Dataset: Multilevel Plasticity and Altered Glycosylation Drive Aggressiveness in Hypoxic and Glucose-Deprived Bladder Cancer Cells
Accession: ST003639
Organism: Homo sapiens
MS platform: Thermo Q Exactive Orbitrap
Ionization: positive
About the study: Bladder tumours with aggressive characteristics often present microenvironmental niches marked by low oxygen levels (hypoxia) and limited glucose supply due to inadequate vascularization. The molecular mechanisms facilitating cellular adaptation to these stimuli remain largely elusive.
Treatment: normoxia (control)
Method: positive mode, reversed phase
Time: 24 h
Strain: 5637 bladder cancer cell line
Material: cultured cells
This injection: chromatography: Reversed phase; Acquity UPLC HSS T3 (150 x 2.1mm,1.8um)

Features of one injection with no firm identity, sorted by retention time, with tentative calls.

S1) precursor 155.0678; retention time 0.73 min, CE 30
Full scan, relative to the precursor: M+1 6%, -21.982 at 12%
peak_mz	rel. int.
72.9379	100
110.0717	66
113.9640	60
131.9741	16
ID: Composition C6H12NaO3+; not identified further. Another ion of the same compound would help confirm this. Much of the strong signal is not assigned to this ion.

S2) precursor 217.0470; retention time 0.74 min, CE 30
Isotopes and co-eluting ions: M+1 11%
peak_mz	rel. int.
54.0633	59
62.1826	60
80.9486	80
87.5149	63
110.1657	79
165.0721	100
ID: Ion formula probably C5H14O7P+. Much of the strong signal is not assigned to this ion.

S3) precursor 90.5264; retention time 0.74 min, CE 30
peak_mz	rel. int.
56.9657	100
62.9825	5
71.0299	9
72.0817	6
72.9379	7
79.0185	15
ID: No formula scored well. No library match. The spectrum may be mixed.

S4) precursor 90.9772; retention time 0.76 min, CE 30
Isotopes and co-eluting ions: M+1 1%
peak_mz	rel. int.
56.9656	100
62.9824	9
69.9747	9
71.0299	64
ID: Likely inorganic or metal-containing ion. (p = 0.80)

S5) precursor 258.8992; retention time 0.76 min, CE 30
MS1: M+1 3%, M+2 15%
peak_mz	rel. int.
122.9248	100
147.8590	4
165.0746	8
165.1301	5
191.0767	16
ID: Reads as salt cluster ion (C3H3O6Na2K2+). A better scan would help confirm this. (p = 0.95)

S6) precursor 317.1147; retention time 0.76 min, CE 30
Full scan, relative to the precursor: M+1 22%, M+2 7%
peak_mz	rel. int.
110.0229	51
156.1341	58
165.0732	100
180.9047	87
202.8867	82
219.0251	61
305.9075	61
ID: Composition C16H22KO4+; not identified further. Another ion of the same compound would help confirm this. Much of the strong signal is not assigned to this ion.

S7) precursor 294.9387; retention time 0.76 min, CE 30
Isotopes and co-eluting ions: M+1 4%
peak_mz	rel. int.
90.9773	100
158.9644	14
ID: Likely inorganic or metal-containing ion. (p = 0.80)

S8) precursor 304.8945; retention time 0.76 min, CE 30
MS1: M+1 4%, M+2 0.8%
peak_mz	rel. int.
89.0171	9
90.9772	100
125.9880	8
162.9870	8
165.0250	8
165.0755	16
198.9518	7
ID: Likely inorganic or metal-containing ion. (p = 0.65)

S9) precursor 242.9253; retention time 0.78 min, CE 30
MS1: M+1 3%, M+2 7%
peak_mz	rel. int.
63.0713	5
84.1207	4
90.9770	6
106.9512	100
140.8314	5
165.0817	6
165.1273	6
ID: Likely inorganic or metal-containing ion. (p = 0.65)

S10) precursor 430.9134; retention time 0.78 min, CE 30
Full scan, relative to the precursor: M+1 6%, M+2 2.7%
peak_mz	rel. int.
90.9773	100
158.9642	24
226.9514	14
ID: Reads as salt cluster ion (C6H6O12Na7+). (p = 0.84)

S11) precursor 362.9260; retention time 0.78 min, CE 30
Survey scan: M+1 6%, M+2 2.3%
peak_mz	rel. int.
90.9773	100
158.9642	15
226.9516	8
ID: Likely inorganic or metal-containing ion. (p = 0.80)

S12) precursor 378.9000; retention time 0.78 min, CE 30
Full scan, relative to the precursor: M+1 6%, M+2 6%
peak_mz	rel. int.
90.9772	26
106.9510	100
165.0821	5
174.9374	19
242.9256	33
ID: Likely inorganic or metal-containing ion. (p = 0.80)

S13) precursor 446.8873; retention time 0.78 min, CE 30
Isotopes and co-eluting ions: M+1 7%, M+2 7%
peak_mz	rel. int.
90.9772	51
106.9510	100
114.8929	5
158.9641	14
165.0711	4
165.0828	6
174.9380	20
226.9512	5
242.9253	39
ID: Likely inorganic or metal-containing ion. (p = 0.80)

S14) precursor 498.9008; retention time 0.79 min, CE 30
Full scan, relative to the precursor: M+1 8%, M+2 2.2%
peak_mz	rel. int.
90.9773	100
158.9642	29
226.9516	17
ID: Reads as salt cluster ion (C7H3O10F6Na6+). (p = 0.96)

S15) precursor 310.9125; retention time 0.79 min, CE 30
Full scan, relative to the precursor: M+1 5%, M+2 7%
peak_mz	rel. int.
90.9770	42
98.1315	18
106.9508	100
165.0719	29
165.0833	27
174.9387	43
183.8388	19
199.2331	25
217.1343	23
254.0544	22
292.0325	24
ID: Likely inorganic or metal-containing ion. A better scan would help confirm this. (p = 0.78)

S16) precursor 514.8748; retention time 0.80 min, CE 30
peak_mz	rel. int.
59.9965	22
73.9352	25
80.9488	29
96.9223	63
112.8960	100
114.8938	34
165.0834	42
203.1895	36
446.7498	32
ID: Likely inorganic or metal-containing ion. (p = 0.65)

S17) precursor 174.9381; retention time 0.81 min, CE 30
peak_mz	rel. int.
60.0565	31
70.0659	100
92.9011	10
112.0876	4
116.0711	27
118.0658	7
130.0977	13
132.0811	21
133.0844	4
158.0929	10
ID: No formula scored well. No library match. The spectrum may be mixed.

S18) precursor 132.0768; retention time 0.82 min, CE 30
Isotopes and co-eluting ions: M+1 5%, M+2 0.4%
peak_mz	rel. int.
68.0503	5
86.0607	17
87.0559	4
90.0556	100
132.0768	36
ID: [M+H]+ of C4H9N3O2, probably Creatine, CN(CC(=O)O)C(=N)N. Class: Carboxylic acids and derivatives. (p = 0.86).
Annotated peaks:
m/z 87.0559 C3H7N2O+ (CH3NO lost)
m/z 90.0556 C3H8NO2+ (CH2N2 lost)
m/z 132.0768 C4H10N3O2+ (precursor)
Chance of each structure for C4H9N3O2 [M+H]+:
Creatine, CN(CC(=O)O)C(=N)N 86%
other 14%

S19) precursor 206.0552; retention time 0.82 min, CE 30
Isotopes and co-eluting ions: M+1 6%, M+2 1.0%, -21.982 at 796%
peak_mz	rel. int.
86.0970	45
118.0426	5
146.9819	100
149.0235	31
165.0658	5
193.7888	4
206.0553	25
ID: [M+Na]+ of C5H14NO4P, probably Phosphocholine, C[N+](C)(C)CCOP(=O)([O-])O. (p = 0.77).
Annotated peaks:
m/z 86.0970 C5H12N+
m/z 146.9819 C2H5NaO4P+ (C3H9N lost)
m/z 206.0553 C5H14NNaO4P+ (precursor)
Chance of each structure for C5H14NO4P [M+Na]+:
Phosphocholine, C[N+](C)(C)CCOP(=O)([O-])O 77%
other 23%

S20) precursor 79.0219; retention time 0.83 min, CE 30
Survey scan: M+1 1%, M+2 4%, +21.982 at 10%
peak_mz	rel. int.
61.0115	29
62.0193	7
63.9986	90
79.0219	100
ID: Ion formula probably C2H7OS+. (p = 0.90).
Annotated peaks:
m/z 61.0115 C2H5S+ (H2O lost)
m/z 79.0219 C2H7OS+ (precursor)
Chance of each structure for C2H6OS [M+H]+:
Dimethyl sulfoxide, C[S+](C)[O-] 41%
2-Mercaptoethanol, OCCS 4%
other 55%

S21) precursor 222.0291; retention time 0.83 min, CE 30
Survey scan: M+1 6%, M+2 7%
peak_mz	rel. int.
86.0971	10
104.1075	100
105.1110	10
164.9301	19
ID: [M+K]+ of C5H14NO4P; best candidate, uncertain: Phosphocholine, C[N+](C)(C)CCOP(=O)([O-])O. A better scan would help confirm this. (p = 0.53).
Annotated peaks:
m/z 86.0971 C5H12N+
m/z 104.1075 C5H14NO+
Chance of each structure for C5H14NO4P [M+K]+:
Phosphocholine, C[N+](C)(C)CCOP(=O)([O-])O 53%
other 47%

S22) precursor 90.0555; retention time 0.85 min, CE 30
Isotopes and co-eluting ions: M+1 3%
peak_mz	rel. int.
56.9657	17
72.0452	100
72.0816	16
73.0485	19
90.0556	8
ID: Likely formula C3H7NO2 ([M+H]+, ion C3H8NO2+). (p = 0.84).
Annotated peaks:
m/z 72.0452 C3H6NO+ (H2O lost)
m/z 90.0556 C3H8NO2+ (precursor)
Chance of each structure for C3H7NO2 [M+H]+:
Alanine, CC(N)C(=O)O 22%
1-amino-1-hydroxypropan-2-one, CC(=O)C(N)O 4%
other 74%

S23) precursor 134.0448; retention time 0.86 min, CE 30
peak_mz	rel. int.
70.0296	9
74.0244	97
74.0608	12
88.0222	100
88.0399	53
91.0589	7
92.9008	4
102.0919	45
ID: [M+H]+ of C4H7NO4, probably Aspartic acid, NC(CC(=O)O)C(=O)O. Class: Carboxylic acids and derivatives. (p = 0.83) The spectrum may be mixed.
Annotated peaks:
m/z 70.0296 C3H4NO+ (CH2O2 + H2O lost)
m/z 74.0244 C2H4NO2+ (C2H4O2 lost)
m/z 88.0399 C3H6NO2+ (CH2O2 lost)
Chance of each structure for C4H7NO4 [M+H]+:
Aspartic acid, NC(CC(=O)O)C(=O)O 83%
4,4-dihydroxyazetidine-2-carboxylic acid, O=C(O)C1CC(O)(O)N1 5%
other 12%

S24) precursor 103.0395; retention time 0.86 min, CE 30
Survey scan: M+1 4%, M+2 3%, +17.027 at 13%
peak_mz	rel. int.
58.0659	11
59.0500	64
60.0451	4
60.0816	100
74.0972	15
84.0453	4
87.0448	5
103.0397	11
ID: Likely formula C4H6O3 ([M+H]+, ion C4H7O3+).

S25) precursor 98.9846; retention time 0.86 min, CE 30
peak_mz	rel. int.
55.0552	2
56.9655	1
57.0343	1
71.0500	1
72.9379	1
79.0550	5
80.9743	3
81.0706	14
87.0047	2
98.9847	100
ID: Precursor loses H2O to 80.9743. No formula scored well. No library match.
